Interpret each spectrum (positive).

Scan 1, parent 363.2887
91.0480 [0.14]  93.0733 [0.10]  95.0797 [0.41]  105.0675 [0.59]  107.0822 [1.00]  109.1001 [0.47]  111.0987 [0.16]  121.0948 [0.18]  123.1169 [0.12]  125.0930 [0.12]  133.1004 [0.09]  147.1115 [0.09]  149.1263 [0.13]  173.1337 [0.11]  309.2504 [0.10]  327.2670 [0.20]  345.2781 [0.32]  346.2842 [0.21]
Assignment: Tentative composition C23H39O3+. Some main peaks are unassigned, so the spectrum may be mixed. It comes off at 1400 s.

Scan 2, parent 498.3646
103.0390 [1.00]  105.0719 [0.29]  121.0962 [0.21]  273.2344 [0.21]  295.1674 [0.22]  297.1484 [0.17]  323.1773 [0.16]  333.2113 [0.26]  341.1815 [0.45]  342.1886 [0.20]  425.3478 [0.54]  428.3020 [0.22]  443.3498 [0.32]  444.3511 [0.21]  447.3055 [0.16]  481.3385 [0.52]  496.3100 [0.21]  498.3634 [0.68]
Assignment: Losses from the precursor: NH3 to 481.3385. Small ions: 121.0962 C4H13N2O2+, 103.0390 C4H7O3+. Candidate ion formulas, none certain: C28H49N3NaO3+, score 0.22. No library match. It comes off at 1412 s.

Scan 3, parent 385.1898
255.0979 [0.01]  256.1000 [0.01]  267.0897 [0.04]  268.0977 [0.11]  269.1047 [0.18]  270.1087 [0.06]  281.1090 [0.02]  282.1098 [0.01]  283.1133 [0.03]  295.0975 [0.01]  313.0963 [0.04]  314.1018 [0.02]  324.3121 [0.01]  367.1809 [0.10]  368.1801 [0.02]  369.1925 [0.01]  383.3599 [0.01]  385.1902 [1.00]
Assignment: [M+H]+ of C25H24N2O2, probably 6-[4-(acridin-9-ylamino)phenyl]hexanoic acid, O=C(O)CCCCCc1ccc(Nc2c3ccccc3nc3ccccc23)cc1. Likely class: Quinolines and derivatives. It comes off at 1381 s.
Chance of each structure for C25H24N2O2 [M+H]+: 0.72 6-[4-(acridin-9-ylamino)phenyl]hexanoic acid, O=C(O)CCCCCc1ccc(Nc2c3ccccc3nc3ccccc23)cc1; 0.28 something else
Assigned peaks: m/z 267.0897 C19H11N2+; m/z 268.0977 C19H12N2+•; m/z 269.1047 C19H13N2+ (*c1ccc(Nc2c3ccccc3nc3ccccc23)cc1); m/z 313.0963 C20H13N2O2+; m/z 367.1809 C25H23N2O+; m/z 385.1902 C25H25N2O2+ (precursor)

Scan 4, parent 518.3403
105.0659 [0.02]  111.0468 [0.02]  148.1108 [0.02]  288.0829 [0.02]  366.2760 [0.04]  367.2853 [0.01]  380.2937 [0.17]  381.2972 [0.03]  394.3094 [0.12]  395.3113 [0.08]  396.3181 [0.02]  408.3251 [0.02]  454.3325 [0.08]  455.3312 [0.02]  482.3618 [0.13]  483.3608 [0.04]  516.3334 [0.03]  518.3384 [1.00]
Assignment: Losses from the precursor: HCl to 482.3618. Small ions: 148.1108 C10H14N+. No formula scored well. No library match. It comes off at 1387 s.

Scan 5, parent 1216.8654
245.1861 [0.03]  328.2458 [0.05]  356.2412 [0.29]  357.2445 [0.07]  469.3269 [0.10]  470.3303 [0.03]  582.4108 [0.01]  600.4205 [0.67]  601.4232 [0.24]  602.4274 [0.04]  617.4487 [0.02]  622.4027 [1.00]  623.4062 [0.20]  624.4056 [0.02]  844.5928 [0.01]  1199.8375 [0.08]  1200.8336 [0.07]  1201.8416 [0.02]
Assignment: Tentative composition C63H114N11O12+. Some main peaks are unassigned, so the spectrum may be mixed. It comes off at 1406 s.

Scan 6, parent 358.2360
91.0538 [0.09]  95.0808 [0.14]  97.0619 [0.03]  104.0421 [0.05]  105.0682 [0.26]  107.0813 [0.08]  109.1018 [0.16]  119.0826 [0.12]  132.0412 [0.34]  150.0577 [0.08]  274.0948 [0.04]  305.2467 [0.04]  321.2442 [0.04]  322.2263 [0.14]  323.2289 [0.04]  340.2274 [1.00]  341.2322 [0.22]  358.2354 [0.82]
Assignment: Tentative composition C22H32NO3+. It comes off at 1401 s.
Chance of each structure for C22H31NO3 [M+H]+: 0.14 Songorine, C=C1C2CC3(C1O)C1CC4C5(C)CCC(O)C4(C1N(CC)C5)C3CC2=O; 0.86 something else
Assigned peaks: m/z 91.0538 C7H7+; m/z 105.0682 C8H9+; m/z 109.1018 C8H13+; m/z 340.2274 C22H30NO2+; m/z 358.2354 C22H32NO3+ (precursor)

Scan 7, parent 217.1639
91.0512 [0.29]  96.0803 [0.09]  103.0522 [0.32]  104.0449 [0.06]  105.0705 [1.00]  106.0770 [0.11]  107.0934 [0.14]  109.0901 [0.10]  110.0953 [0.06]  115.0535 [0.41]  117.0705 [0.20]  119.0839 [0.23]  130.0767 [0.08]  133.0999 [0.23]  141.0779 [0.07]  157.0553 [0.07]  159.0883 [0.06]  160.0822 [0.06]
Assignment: Small ions: 110.0953 C7H12N+, 96.0803 C6H10N+. No formula scored well. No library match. It comes off at 1390 s.

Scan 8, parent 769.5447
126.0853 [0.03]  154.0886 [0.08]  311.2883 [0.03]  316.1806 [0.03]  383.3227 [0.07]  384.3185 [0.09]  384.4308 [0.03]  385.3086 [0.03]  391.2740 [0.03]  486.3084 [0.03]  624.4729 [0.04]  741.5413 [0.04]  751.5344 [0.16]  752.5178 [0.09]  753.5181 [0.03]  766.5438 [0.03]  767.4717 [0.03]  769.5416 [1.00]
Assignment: Losses from the precursor: NH3 to 752.5178, H2O to 751.5344. No formula scored well. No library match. It comes off at 1386 s.

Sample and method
Organism or sample type: Streptomyces
Acquired on: micrOTOF-Q II
Method: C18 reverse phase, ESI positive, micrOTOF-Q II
Extract: ethyl acetate
Insecticidal activity class: C
Material: bacterial culture extract
Setting: deep sea
Medium: A1 liquid medium
Data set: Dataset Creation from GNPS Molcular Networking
